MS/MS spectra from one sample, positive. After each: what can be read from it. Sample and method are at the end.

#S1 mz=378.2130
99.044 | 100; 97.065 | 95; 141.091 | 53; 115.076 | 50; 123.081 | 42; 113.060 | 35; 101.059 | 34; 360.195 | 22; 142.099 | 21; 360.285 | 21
Small ions: 141.091 C8H13O2+, 123.081 C8H11O+, 115.076 C6H11O2+, 113.060 C6H9O2+. Candidate ion formulas, none certain: C17H32NO8+ 0.44. RT 966 s.

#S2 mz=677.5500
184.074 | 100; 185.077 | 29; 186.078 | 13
Tentatively the lipid PE-Cer 35:1;O2 (C37H75N2O6P, [M+H]+). What was isolated is the M+2 isotope of that ion. Confidence 0.50. RT 968 s.

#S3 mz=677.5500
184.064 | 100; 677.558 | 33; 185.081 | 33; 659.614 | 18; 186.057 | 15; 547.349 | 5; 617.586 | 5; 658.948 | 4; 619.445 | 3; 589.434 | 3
Tentative composition C37H76N2O6P+. What was isolated is the M+2 isotope of that ion. RT 969 s.

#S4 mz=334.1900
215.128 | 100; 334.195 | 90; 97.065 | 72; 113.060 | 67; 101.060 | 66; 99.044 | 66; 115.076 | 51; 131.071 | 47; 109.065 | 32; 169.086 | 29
Small ions: 131.071 C6H11O3+, 115.076 C6H11O2+, 101.060 C5H9O2+, 97.065 C6H9O+. RT 969 s.

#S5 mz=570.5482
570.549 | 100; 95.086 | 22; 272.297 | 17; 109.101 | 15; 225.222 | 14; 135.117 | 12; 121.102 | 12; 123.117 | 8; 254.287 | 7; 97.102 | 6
Small ions: 135.117 C10H15+, 123.117 C9H15+, 121.102 C9H13+, 109.101 C8H13+, 97.102 C7H13+, 95.086 C7H11+. RT 970 s.

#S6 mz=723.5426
540.477 | 100; 664.470 | 40 (C36H68NNaO6P+); 146.982 | 12 (C2H5NaO4P+); 723.545 | 4 (precursor); 500.484 | 3; 518.495 | 3
Tentatively the lipid SM 34:2;O2 (C39H77N2O6P, [M+Na]+). Confidence 0.55. RT 987 s.

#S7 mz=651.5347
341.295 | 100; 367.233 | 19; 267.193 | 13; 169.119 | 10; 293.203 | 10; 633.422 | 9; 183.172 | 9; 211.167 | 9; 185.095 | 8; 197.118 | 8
Tentative composition C43H71O4+. This scan alone may not settle the call. RT 1000 s.

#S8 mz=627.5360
341.306 | 100 (C21H41O3+); 627.537 | 38 (precursor); 95.086 | 28 (C7H11+); 119.086 | 23 (C9H11+); 203.180 | 20 (C15H23+); 91.054 | 18 (C7H7+); 109.101 | 17 (C8H13+); 133.102 | 17 (C10H13+); 105.070 | 16 (C8H9+); 93.070 | 11 (C7H9+)
Tentative composition C41H71O4+. RT 1022 s.

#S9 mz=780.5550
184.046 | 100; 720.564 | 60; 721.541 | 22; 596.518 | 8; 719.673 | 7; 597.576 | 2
Composition C44H79NO8P+; not identified further. This scan alone may not settle the call. RT 1023 s.

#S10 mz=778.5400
595.472 | 100; 719.464 | 57 (C39H69NaO8P+); 146.982 | 53 (C2H5NaO4P+); 778.537 | 34 (precursor); 573.489 | 29; 465.239 | 3; 184.074 | 2
Tentative composition C42H78NNaO8P+. Class: Glycerophospholipids. Confidence 0.51. RT 1031 s.

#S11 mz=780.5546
184.076 | 100 (C12H10NO+); 720.552 | 39; 721.549 | 11; 596.542 | 5 (C40H70NO2+); 719.568 | 3
Probably PC 36:5, C44H78NO8P, as [M+H]+. Confidence 0.87. RT 1034 s.

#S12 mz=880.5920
184.074 | 100 (C5H15NO4P+); 526.327 | 24; 502.331 | 18 (C26H49NO6P+); 600.258 | 14; 820.506 | 14; 761.434 | 8; 524.314 | 8; 697.511 | 5; 478.332 | 5; 760.098 | 4
Tentative composition C45H87NO13P+. This scan alone may not settle the call. Confidence 0.75. RT 1039 s.

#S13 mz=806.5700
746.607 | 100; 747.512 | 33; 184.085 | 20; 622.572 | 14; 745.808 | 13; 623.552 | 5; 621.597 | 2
Tentative composition C46H81NO8P+. This scan alone may not settle the call. Much of the strong signal is not assigned to this ion. RT 1058 s.

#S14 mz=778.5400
595.472 | 100; 719.465 | 59 (C39H69NaO8P+); 146.982 | 49 (C2H5NaO4P+); 778.538 | 35 (precursor); 573.490 | 28 (C37H65O4+); 463.224 | 3; 184.074 | 2
Tentative composition C42H78NNaO8P+. Class: Glycerophospholipids. Confidence 0.51. RT 1059 s.

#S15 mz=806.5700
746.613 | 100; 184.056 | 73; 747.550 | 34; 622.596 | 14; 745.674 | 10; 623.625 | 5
Tentative composition C46H81NO8P+. This scan alone may not settle the call. RT 1067 s.

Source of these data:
Organism: Homo sapiens
Instrument: LTQ Velos ETD
Material: blood plasma
Method: LC-MS/MS lipidomics, positive mode
Data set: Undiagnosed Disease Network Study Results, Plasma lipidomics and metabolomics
